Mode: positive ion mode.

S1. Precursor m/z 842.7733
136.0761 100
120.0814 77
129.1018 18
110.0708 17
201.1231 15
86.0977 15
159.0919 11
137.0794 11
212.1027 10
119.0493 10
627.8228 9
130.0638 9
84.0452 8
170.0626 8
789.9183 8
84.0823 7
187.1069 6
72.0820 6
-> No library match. No formula scored well. By mass alone: 86.0977 C5H12N+, 84.0823 C5H10N+, 84.0452 C4H6NO+, 72.0820 C4H10N+. Elutes at 296 s.

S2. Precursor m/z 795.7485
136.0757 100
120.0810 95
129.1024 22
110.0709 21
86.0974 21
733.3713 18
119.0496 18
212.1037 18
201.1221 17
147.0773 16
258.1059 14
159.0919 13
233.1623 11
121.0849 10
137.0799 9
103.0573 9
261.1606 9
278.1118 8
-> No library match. No formula scored well. By mass alone: 86.0974 C5H12N+. Commonly read as 86.0974 (leucine or isoleucine immonium), though other structures fit. Elutes at 281 s.

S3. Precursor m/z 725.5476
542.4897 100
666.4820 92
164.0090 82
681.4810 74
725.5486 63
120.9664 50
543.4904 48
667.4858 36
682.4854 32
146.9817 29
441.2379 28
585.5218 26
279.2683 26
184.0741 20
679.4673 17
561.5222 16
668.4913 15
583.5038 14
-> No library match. No formula scored well. Mass differences fit C3H9N to 666.4820. Elutes at 459 s.

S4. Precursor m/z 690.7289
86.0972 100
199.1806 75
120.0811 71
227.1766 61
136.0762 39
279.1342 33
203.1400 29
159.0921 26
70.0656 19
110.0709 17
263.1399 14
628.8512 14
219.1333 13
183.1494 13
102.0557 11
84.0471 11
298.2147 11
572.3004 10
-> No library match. No formula scored well. By mass alone: 102.0557 C4H8NO2+, 86.0972 C5H12N+, 70.0656 C4H8N+. Commonly read as 86.0972 (leucine or isoleucine immonium), 70.0656 (proline immonium), though other structures fit. Elutes at 247 s.

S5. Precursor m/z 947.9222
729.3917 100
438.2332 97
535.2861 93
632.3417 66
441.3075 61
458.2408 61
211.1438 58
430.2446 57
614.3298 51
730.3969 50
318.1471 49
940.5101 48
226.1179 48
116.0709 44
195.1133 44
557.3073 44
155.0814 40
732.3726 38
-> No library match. No formula scored well. By mass alone: 116.0709 C5H10NO2+. Elutes at 259 s.

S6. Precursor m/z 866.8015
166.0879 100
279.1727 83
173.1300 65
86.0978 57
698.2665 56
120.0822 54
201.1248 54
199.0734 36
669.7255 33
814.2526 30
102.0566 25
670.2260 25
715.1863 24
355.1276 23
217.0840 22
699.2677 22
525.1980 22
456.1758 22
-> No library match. No formula scored well. By mass alone: 102.0566 C4H8NO2+, 86.0978 C5H12N+. Commonly read as 86.0978 (leucine or isoleucine immonium), though other structures fit. Elutes at 217 s.

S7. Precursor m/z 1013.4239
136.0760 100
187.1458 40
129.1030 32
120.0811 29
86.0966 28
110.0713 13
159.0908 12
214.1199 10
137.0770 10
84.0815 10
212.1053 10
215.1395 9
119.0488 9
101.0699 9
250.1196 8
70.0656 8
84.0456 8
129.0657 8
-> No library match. No formula scored well. By mass alone: 101.0699 C4H9N2O+, 86.0966 C5H12N+, 84.0815 C5H10N+, 84.0456 C4H6NO+, 70.0656 C4H8N+. Commonly read as 86.0966 (leucine or isoleucine immonium), though other structures fit. Elutes at 288 s.

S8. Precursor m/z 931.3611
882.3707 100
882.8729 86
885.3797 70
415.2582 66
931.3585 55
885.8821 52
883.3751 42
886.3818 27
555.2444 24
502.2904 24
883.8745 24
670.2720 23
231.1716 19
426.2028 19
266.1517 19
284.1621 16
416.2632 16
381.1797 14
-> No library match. No formula scored well. Elutes at 220 s.

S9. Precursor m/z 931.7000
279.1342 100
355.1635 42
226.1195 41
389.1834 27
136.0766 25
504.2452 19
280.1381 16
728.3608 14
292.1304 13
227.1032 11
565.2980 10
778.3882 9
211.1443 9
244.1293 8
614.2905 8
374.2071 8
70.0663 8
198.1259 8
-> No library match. No formula scored well. By mass alone: 70.0663 C4H8N+. Elutes at 245 s.

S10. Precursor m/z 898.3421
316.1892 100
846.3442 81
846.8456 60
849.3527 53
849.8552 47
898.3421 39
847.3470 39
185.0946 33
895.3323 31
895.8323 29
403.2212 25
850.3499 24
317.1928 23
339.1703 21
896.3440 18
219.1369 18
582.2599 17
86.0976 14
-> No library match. No formula scored well. By mass alone: 86.0976 C5H12N+. Elutes at 210 s.

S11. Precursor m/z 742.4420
211.1471 100
310.2163 85
425.2431 46
524.3127 43
312.1584 42
528.3439 37
183.1512 35 C10H19N2O+
423.3014 20
311.2190 14
529.3483 13
637.3964 13 C31H53N6O8+ (loss of C3H7NO3)
282.2209 13
212.1500 12
426.2458 12
525.3171 11
187.1102 10 C8H15N2O3+
213.1625 9
215.1057 9
-> C34H60N7O11+; most likely C34H59N7O11 as [M+H]+. No structure assigned. A better scan would help confirm this. Elutes at 226 s.

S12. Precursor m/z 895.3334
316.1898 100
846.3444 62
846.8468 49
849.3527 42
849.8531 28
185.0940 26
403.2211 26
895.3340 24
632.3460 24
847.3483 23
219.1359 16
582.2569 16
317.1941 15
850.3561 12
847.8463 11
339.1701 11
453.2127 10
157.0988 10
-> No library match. No formula scored well. Elutes at 210 s.

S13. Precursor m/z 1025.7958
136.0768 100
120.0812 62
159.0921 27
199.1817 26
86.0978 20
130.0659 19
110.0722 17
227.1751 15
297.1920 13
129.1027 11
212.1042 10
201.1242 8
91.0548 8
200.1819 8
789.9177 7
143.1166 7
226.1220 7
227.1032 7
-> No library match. No formula scored well. By mass alone: 86.0978 C5H12N+. Commonly read as 86.0978 (leucine or isoleucine immonium), though other structures fit. Elutes at 307 s.

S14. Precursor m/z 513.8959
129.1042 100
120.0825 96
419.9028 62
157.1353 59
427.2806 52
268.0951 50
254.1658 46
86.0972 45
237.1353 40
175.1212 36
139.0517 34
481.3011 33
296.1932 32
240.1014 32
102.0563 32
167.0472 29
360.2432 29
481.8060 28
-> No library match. No formula scored well. By mass alone: 129.1042 C6H13N2O+, 102.0563 C4H8NO2+, 86.0972 C5H12N+. Commonly read as 86.0972 (leucine or isoleucine immonium), though other structures fit. Elutes at 214 s.

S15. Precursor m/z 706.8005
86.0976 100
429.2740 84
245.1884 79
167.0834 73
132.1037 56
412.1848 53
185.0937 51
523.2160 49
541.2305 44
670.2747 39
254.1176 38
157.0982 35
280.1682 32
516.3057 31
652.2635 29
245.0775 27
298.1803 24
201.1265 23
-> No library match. No formula scored well. By mass alone: 86.0976 C5H12N+. Commonly read as 86.0976 (leucine or isoleucine immonium), though other structures fit. Elutes at 214 s.

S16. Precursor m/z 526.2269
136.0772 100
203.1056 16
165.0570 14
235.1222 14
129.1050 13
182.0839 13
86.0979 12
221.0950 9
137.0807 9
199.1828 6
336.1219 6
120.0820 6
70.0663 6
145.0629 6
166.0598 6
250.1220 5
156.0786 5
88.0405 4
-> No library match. No formula scored well. By mass alone: 86.0979 C5H12N+, 70.0663 C4H8N+. Elutes at 211 s.

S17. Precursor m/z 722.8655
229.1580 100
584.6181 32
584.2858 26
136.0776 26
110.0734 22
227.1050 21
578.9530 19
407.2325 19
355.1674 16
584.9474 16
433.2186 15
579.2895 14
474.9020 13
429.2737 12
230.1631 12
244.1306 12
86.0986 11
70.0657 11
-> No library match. No formula scored well. By mass alone: 86.0986 C5H12N+, 70.0657 C4H8N+. Elutes at 227 s.

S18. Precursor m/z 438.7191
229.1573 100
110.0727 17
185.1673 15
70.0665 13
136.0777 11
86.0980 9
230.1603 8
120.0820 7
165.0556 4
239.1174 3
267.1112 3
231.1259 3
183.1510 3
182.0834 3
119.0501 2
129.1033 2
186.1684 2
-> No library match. No formula scored well. By mass alone: 86.0980 C5H12N+, 70.0665 C4H8N+. Elutes at 215 s.

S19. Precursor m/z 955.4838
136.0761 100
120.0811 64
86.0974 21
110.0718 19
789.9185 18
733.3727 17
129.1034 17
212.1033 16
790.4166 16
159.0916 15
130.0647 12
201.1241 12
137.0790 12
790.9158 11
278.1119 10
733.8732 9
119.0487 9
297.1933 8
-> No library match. No formula scored well. By mass alone: 86.0974 C5H12N+. Commonly read as 86.0974 (leucine or isoleucine immonium), though other structures fit. Elutes at 274 s.

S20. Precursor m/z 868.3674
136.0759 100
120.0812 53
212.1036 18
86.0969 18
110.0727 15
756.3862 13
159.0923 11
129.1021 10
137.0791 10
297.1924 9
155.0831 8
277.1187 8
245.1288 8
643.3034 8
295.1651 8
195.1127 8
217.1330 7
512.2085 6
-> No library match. No formula scored well. By mass alone: 86.0969 C5H12N+. Commonly read as 86.0969 (leucine or isoleucine immonium), though other structures fit. Elutes at 266 s.

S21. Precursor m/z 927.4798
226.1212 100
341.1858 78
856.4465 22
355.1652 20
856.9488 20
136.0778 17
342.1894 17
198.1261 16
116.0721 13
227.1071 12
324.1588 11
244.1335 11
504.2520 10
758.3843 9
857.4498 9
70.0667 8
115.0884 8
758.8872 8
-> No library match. No formula scored well. By mass alone: 116.0721 C5H10NO2+, 115.0884 C5H11N2O+, 70.0667 C4H8N+. Elutes at 232 s.

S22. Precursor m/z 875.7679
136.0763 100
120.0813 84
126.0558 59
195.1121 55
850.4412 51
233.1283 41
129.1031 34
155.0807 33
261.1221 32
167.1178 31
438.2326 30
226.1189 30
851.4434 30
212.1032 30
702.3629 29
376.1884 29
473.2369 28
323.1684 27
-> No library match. No formula scored well. Elutes at 274 s.

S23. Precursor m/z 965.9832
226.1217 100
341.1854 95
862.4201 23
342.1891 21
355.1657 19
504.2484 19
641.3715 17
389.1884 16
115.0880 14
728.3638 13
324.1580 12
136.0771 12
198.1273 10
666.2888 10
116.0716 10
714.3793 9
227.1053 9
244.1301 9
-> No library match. No formula scored well. By mass alone: 116.0716 C5H10NO2+, 115.0880 C5H11N2O+. Elutes at 233 s.

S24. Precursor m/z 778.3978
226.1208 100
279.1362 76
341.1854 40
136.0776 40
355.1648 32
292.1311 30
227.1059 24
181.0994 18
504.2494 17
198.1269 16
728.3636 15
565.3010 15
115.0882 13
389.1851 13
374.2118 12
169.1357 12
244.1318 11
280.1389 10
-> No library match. No formula scored well. By mass alone: 115.0882 C5H11N2O+. Elutes at 222 s.

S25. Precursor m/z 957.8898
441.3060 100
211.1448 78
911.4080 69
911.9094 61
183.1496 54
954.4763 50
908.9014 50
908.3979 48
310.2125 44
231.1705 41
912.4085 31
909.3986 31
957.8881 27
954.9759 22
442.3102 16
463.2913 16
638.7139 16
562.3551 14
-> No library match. No formula scored well. Elutes at 256 s.

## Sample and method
Organism: Homo sapiens
MS platform: maXis
Run details: material: saliva; time: time point 5; extract: methanol
Data set: SEED - Saliva Metabolomics
Tags: SEED, Saliva
